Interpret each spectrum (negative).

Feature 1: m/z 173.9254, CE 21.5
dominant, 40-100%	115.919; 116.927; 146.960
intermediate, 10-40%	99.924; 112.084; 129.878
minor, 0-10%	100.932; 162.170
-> Reads as inorganic or metal-containing ion. Retention time: 15.1 min.

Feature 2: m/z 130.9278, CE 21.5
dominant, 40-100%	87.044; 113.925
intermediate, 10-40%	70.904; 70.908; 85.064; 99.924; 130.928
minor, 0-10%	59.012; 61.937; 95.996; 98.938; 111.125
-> Reads as inorganic or metal-containing ion. The spectrum may be mixed. Retention time: 15.3 min.

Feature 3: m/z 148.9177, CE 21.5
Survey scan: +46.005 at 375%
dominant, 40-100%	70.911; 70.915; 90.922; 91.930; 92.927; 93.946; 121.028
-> Reads as inorganic or metal-containing ion. A better scan would help confirm this. Retention time: 15.1 min.

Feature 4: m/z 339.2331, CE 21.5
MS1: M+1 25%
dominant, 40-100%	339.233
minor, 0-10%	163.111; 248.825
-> [M-H]- of C23H32O2, probably 2,2`-Methylenebis(6-tert-butyl-p-cresol), Cc1cc(Cc2cc(C)cc(C(C)(C)C)c2O)c(O)c(C(C)(C)C)c1. Retention time: 15.1 min.

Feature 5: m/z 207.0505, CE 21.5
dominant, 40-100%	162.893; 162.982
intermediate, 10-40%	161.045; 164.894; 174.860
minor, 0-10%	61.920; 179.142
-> Reads as inorganic or metal-containing ion. The spectrum may be mixed. Retention time: 15.3 min.

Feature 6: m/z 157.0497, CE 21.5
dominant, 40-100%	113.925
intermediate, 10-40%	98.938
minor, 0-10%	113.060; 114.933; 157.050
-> Reads as inorganic or metal-containing ion. The spectrum may be mixed. Retention time: 15.1 min.

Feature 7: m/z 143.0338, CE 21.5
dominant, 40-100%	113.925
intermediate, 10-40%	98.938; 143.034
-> Reads as inorganic or metal-containing ion. The spectrum may be mixed. Retention time: 15.1 min.

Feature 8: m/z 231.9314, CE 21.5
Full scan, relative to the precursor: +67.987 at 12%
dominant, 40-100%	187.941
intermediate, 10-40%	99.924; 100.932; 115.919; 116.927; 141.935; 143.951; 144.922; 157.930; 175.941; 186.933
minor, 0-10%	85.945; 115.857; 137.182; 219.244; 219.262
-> Reads as inorganic or metal-containing ion. Retention time: 15.0 min.

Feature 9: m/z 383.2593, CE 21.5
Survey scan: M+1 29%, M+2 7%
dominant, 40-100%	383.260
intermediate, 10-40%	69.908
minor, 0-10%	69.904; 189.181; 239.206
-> Tentative composition C25H35O3-. A better scan would help confirm this. Retention time: 15.1 min.

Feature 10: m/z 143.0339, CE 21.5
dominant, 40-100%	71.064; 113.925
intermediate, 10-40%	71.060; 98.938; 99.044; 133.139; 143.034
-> Reads as inorganic or metal-containing ion. The spectrum may be mixed. Retention time: 15.3 min.

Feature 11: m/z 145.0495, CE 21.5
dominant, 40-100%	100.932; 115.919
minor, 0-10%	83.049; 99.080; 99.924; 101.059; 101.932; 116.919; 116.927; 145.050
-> Reads as inorganic or metal-containing ion. The spectrum may be mixed. Retention time: 15.1 min.

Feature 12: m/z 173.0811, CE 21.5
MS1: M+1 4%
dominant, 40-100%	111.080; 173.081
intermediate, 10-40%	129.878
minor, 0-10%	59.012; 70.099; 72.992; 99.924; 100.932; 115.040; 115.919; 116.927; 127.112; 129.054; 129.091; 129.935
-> Reads as inorganic or metal-containing ion. A better scan would help confirm this. Retention time: 15.1 min.

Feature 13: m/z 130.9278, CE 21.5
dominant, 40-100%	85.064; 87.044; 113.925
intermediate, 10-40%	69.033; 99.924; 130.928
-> Reads as inorganic or metal-containing ion. A better scan would help confirm this. The spectrum may be mixed. Retention time: 15.1 min.

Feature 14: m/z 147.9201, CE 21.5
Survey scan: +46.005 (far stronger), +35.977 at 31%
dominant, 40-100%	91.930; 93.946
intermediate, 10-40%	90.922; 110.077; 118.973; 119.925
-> Reads as inorganic or metal-containing ion. Retention time: 15.2 min.

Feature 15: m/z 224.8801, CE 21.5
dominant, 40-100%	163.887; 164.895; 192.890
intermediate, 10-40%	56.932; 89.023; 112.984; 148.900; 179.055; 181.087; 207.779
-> Reads as inorganic or metal-containing ion. Retention time: 15.2 min.

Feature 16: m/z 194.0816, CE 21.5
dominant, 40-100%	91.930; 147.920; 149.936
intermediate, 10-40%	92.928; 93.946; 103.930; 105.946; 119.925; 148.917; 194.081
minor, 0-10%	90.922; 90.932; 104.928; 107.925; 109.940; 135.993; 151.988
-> Reads as inorganic or metal-containing ion. The spectrum may be mixed. Retention time: 15.0 min.

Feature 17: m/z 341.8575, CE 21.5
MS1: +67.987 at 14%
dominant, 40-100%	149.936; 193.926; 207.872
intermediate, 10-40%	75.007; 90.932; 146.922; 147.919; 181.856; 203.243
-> Reads as inorganic or metal-containing ion. Retention time: 15.2 min.

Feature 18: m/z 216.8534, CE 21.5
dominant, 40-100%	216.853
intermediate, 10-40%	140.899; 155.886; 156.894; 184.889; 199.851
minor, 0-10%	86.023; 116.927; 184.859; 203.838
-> Reads as inorganic or metal-containing ion. The spectrum may be mixed. Retention time: 15.2 min.

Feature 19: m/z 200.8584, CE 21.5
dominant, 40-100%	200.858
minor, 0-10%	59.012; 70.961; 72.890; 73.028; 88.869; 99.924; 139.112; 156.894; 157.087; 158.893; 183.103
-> Reads as inorganic or metal-containing ion. The spectrum may be mixed. Retention time: 15.0 min.

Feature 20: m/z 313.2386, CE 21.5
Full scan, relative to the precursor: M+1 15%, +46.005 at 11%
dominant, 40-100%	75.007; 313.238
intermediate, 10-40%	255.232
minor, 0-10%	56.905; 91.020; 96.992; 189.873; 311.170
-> Ion C18H33O4-, likely [M-H]- of C18H34O4; structure open. Some main peaks are unassigned, so the spectrum may be mixed. Retention time: 15.1 min.

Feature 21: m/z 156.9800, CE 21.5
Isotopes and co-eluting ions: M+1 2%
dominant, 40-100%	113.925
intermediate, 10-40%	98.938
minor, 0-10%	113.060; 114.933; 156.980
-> Reads as inorganic or metal-containing ion. Retention time: 15.1 min.

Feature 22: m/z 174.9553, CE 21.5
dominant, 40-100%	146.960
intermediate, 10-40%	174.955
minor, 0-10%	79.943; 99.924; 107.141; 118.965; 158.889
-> Reads as inorganic or metal-containing ion. A better scan would help confirm this. Retention time: 15.3 min.

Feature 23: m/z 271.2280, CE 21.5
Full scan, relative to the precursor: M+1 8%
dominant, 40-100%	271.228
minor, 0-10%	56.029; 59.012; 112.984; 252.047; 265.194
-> Tentative composition C16H31O3-. Retention time: 15.1 min.

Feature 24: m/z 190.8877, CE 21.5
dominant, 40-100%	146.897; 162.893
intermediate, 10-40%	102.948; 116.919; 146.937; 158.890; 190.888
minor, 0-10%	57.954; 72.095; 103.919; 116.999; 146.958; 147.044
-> Reads as inorganic or metal-containing ion. The spectrum may be mixed. Retention time: 15.1 min.

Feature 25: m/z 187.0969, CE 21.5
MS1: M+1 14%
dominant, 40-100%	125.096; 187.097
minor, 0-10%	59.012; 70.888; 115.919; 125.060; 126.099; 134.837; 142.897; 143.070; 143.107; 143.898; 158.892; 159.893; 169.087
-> Reads as inorganic or metal-containing ion. A better scan would help confirm this. Retention time: 15.3 min.

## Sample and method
Sample origin: Solanum lycopersicum
Mass spectrometer: Thermo Q Exactive Plus Orbitrap
Sample metadata: extract: isopropanol/chloroform/methanol lipid extraction; strain: Moneymaker; treatment: hypoxia (48 h waterlogging); method: C30 reversed phase, negative mode; material: roots; chromatography: Reversed phase; Thermo Accucore C30 (150 x 2.1mm,2.6um)
Project: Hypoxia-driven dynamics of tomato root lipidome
